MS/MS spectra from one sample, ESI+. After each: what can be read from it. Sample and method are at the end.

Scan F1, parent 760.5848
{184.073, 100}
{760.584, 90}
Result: Likely formula C42H82NO8P ([M+H]+, ion C42H83NO8P+). Class: Glycerophospholipids. This scan alone may not settle the call. It comes off at 463 s. CE 21.
Assigned peaks: 760.584 C42H83NO8P+ precursor | 184.073 C5H15NO4P+

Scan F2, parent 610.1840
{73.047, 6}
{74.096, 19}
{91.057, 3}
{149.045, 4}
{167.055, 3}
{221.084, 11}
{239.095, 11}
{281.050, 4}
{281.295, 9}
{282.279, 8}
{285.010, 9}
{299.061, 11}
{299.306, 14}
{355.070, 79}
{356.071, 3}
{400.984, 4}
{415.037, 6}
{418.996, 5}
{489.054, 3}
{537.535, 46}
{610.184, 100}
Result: Reads as siloxane background ion. This scan alone may not settle the call. It comes off at 464 s. CE 21.

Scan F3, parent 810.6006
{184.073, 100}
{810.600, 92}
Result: Likely formula C46H84NO8P ([M+H]+, ion C46H85NO8P+). It comes off at 464 s. CE 21.
Assigned peaks: 810.600 C46H85NO8P+ precursor | 184.073 C5H15NO4P+

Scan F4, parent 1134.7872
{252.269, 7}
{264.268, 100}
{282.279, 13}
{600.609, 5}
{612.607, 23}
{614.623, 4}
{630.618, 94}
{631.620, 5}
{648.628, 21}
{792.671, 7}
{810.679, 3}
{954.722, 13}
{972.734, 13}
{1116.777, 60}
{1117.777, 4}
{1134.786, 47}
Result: Likely formula C60H111NO18 ([M+H]+, ion C60H112NO18+). It comes off at 465 s. CE 21.
Assigned peaks: 1134.786 C60H112NO18+ precursor | 1116.777 C60H110NO17+ (H2O lost) | 972.734 C54H102NO13+ (C6H10O5 lost) | 954.722 C54H100NO12+ (C6H12O6 lost) | 792.671 C48H90NO7+ | 648.628 C42H82NO3+ | 630.618 C42H80NO2+ | 282.279 C18H36NO+ | 264.268 C18H34N+ | 252.269 C17H34N+
Candidates for C60H111NO18 [M+H]+, with the chance of each: CCCCCCCCC=CCCCCCCCCCCCCCC(=O)NC(COC1OC(CO)C(OC2OC(CO)C(OC3OC(CO)C(O)C(O)C3O)C(O)C2O)C(O)C1O)C(O)C=CCCCCCCCCCCCCC 0.30 | iGb3Cer d18:1/24:1, CCCCCCCCC=CCCCCCCCCCCCCCC(=O)NC(COC1OC(CO)C(OC2OC(CO)C(O)C(OC3OC(CO)C(O)C(O)C3O)C2O)C(O)C1O)C(O)C=CCCCCCCCCCCCCC 0.12 | something else 0.58

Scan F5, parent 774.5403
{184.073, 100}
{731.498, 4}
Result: Best ion formula, uncertain: C43H78NNaO7P+. This ion alone may not settle the call. The spectrum may be mixed. It comes off at 467 s. CE 21.

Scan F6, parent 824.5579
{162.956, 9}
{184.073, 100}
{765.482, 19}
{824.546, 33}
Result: Probably PC 36:2, C44H84NO8P, as [M+K]+. This ion alone may not settle the call. The spectrum may be mixed. It comes off at 468 s. CE 21.
Assigned peaks: 765.482 C41H75KO8P+ (C3H9N lost) | 162.956 C2H5KO4P+

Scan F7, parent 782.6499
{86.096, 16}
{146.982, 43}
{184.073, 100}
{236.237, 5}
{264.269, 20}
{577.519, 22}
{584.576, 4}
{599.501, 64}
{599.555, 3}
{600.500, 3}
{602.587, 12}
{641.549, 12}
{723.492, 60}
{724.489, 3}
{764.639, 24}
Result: Formula: undetermined. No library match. The spectrum may be mixed. It comes off at 469 s. CE 21.

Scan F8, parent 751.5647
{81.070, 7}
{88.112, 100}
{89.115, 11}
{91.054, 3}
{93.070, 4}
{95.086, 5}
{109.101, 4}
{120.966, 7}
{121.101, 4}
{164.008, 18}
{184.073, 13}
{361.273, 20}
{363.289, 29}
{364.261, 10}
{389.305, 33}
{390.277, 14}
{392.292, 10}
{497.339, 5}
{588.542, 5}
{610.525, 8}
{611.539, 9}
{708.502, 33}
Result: Best ion formula, uncertain: C44H80O7P+. This scan alone may not settle the call. It comes off at 470 s. CE 21.

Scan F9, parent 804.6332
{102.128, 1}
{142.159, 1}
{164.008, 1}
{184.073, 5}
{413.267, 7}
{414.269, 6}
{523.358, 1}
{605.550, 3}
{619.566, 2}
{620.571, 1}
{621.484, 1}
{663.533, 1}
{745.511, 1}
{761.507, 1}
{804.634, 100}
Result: Formula: undetermined. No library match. It comes off at 470 s. CE 21.

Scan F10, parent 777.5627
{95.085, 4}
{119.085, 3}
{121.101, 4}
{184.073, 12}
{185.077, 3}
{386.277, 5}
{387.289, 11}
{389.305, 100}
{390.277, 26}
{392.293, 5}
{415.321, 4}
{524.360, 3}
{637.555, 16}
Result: Best ion formula, uncertain: C45H79NO7P+. The selected precursor is its M+1 isotope peak. It comes off at 472 s. CE 21.

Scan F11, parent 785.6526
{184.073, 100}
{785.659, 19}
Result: Probably SM 40:2;O2, C45H89N2O6P, as [M+H]+. It comes off at 472 s. CE 21.
Assigned peaks: 785.659 C45H90N2O6P+ precursor | 184.073 C5H15NO4P+

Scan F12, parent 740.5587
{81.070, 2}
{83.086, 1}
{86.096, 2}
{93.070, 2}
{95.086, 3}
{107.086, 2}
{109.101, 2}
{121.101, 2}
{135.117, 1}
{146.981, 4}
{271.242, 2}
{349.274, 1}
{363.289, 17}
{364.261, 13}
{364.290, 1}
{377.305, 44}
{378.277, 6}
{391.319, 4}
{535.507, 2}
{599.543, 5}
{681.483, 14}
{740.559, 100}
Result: Likely formula C42H78NO7P ([M+H]+, ion C42H79NO7P+). Class: Glycerophospholipids. It comes off at 472 s. CE 21.
Assigned peaks: 740.559 C42H79NO7P+ precursor | 378.277 C19H41NO4P+ | 377.305 C24H41O3+ | 364.261 C18H39NO4P+ | 363.289 C23H39O3+ | 121.101 C9H13+ | 109.101 C8H13+ | 107.086 C8H11+ | 95.086 C7H11+ | 86.096 C5H12N+ | 81.070 C6H9+

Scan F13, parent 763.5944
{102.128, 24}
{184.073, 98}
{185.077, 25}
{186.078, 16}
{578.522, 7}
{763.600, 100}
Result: Best ion formula, uncertain: C41H84N2O8P+. It comes off at 472 s. CE 21.
Assigned peaks: 763.600 C41H84N2O8P+ precursor | 184.073 C5H15NO4P+ | 102.128 C6H16N+

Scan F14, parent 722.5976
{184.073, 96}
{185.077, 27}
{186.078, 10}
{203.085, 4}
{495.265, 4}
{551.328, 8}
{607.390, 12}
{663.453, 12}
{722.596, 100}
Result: Probably PC O-32:0, C40H82NO7P, as [M+H]+. The selected precursor is its M+2 isotope peak. It comes off at 473 s. CE 21.

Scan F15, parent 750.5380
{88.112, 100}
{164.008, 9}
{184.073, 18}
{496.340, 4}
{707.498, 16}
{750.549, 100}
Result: Probably PE O-36:3, C41H78NO7P, as [M+Na]+. The spectrum may be mixed. It comes off at 473 s. CE 21.
Assigned peaks: 750.549 C41H78NNaO7P+ precursor | 707.498 C39H73NaO7P+ (C2H5N lost) | 164.008 C2H8NNaO4P+ | 88.112 C5H14N+

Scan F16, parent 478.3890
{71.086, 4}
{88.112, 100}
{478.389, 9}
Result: Best ion formula, uncertain: C29H52NO4+. It comes off at 473 s. CE 21.
Assigned peaks: 478.389 C29H52NO4+ precursor | 88.112 C5H14N+

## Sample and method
Sample origin: Homo sapiens; human cytomegalovirus
MS platform: Thermo Orbitrap Exploris 240
Strain: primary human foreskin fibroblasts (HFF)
Treatment: HCMV infection with vehicle (water)
Time: 72 hours post infection
Material: cultured primary fibroblast cells
Method: positive mode, reversed phase C18
This injection: sample source: Primary human fibroblast cells (HFF)
Data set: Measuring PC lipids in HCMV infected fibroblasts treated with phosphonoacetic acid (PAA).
